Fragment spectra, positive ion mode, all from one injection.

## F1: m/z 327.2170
{"peak_list": [[313.987, 29], [309.244, 67], [309.187, 29], [295.228, 361], [295.191, 541, "C17H27O4+ (loss of CH4O)"], [277.217, 215], [267.175, 31], [263.164, 1000, "C16H23O3+ (loss of C2H8O2)"], [253.159, 29], [253.100, 24], [221.153, 180, "C14H21O2+"], [220.142, 31], [207.101, 66], [165.128, 55, "C11H17O+"], [165.091, 132, "C10H13O2+"], [161.096, 38], [151.112, 41, "C10H15O+"], [149.133, 25], [145.101, 33], [137.096, 32], [133.101, 48, "C10H13+"], [121.101, 37], [119.086, 43, "C9H11+"], [111.081, 25], [109.101, 59, "C8H13+"], [107.086, 56, "C8H11+"], [105.070, 38], [99.081, 177, "C6H11O+"], [97.101, 25], [95.086, 73, "C7H11+"], [95.049, 38], [93.070, 38], [85.065, 27], [83.086, 33], [81.070, 61, "C6H9+"], [79.055, 26]]}
Identity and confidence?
Ion formula probably C18H31O5+. (p = 0.75). RT 10.5 min.

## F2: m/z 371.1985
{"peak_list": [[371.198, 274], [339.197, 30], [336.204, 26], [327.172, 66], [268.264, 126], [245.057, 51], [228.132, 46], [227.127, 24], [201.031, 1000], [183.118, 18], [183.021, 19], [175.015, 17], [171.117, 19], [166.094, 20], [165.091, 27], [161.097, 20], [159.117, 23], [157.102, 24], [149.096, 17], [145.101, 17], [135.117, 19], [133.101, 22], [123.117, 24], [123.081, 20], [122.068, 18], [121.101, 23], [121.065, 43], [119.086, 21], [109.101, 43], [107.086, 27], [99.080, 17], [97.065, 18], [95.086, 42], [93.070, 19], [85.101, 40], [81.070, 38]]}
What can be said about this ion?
Candidate ion formulas, none certain: C19H32O5P+, score 0.19. RT 10.5 min.

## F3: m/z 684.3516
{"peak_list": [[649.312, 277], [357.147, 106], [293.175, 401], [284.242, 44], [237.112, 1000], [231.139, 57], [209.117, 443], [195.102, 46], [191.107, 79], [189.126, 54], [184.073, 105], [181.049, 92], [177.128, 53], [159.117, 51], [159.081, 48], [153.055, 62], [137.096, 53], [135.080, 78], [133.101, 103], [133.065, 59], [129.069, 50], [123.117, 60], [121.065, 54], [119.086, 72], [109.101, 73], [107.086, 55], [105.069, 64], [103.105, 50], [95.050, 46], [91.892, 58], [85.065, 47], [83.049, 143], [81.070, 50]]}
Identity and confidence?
Low-mass fragments fit 159.117 C12H15+, 153.055 C8H9O3+, 137.096 C9H13O+, 135.080 C9H11O+, 133.101 C10H13+, 123.117 C9H15+, 121.065 C8H9O+, 119.086 C9H11+, 109.101 C8H13+, 107.086 C8H11+, 83.049 C5H7O+, 81.070 C6H9+. RT 10.5 min.

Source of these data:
Source given for the study: Ocean Environmental Samples
Acquired on: Q Exactive
Study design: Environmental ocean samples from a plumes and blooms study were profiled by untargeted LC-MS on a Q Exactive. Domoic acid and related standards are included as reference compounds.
Method: Q Exactive LC-MS
Data set: 220420 PlumesBlooms EnvMetabOrbi
